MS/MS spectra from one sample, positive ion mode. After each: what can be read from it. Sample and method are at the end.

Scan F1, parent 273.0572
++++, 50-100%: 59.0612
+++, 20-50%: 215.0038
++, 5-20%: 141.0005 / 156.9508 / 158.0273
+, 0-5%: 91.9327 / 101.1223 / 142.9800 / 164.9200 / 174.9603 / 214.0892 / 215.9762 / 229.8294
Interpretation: By mass alone: 59.0612 C2H7N2+. Ranked ion formulas (unconfirmed): C10H14ClN4OS+ 0.15. RT = 66 s

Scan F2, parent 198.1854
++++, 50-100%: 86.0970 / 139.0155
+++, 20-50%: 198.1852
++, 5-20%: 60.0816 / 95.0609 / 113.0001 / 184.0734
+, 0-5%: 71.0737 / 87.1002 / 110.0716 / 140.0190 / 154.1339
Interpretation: By mass alone: 86.0970 C5H12N+, 60.0816 C3H10N+. RT = 95 s

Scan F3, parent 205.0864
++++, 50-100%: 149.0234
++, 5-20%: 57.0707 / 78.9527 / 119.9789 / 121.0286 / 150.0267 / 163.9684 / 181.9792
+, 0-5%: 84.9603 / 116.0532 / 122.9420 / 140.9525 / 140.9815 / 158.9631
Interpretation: Tentatively Monobutyl phthalate, CCCCOC(=O)c1ccccc1C(=O)O or a related isomer (C12H14O4, [M+H-H2O]+). Class: Benzene and substituted derivatives. RT = 73 s.
Chance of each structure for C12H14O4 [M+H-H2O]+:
Monobutyl phthalate, CCCCOC(=O)c1ccccc1C(=O)O (0.28)
not listed (0.72)
Peaks:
149.0234 = C8H5O3+ loss of C4H8
121.0286 = C7H5O2+ loss of C5H8O
57.0707 = C4H9+ loss of C8H4O3

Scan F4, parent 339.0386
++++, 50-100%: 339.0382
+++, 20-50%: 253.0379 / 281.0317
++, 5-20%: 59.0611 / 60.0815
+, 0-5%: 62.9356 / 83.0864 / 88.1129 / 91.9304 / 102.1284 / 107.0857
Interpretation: Losses from the precursor: C3H2O3 to 253.0379. By mass alone: 107.0857 C8H11+, 102.1284 C6H16N+, 88.1129 C5H14N+, 83.0864 C6H11+, 60.0815 C3H10N+, 59.0611 C2H7N2+. RT = 91 s

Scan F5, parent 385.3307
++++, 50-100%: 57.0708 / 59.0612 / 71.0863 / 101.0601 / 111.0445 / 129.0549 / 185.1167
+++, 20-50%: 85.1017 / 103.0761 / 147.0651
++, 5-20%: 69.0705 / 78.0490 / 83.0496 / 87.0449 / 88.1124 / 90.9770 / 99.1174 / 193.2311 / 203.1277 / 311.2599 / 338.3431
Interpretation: Likely formula C23H44O4 ([M+H]+, ion C23H45O4+). Class: Fatty Acyls. RT = 74 s.
Chance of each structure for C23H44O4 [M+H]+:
CCCCCCCCCCCCCOC(=O)CCCCC(=O)OCC(C)C (in silico) (0.08)
CCCCCCCCCCCCCOC(=O)CCCCC(=O)OCCCC (in silico) (0.03)
not listed (0.89)
Peaks:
311.2599 = C19H35O3+ loss of C4H10O
203.1277 = C10H19O4+ loss of C13H26
147.0651 = C6H11O4+
129.0549 = C6H9O3+
111.0445 = C6H7O2+
103.0761 = C5H11O2+
101.0601 = C5H9O2+
99.1174 = C7H15+
87.0449 = C4H7O2+
85.1017 = C6H13+
83.0496 = C5H7O+
71.0863 = C5H11+
69.0705 = C5H9+
57.0708 = C4H9+

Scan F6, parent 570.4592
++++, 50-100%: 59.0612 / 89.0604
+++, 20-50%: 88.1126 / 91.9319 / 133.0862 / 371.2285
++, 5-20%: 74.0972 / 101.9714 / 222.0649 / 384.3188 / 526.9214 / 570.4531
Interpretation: By mass alone: 89.0604 C4H9O2+, 88.1126 C5H14N+, 74.0972 C4H12N+, 59.0612 C2H7N2+. Commonly read as 89.0604 (polyethylene glycol unit), though other structures fit. RT = 77 s

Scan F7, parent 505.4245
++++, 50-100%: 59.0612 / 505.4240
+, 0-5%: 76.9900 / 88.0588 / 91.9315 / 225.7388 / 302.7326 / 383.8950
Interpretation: Tentative composition C30H58NaO4+. Another ion of the same compound would help confirm this. Much of the strong signal is not assigned to this ion. RT = 78 s

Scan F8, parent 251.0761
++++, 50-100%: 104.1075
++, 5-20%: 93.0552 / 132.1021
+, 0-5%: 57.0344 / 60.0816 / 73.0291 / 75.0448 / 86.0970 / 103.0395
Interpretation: Tentative composition C9H15O8+. This scan alone may not settle the call. Much of the strong signal is not assigned to this ion. RT = 93 s

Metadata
Sample origin: Homo sapiens
MS platform: Q-Exactive
Preparation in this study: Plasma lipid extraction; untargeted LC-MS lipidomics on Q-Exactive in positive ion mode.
Method: positive mode LC-MS, Q-Exactive
Clinical group: normal control
Material: plasma
Study: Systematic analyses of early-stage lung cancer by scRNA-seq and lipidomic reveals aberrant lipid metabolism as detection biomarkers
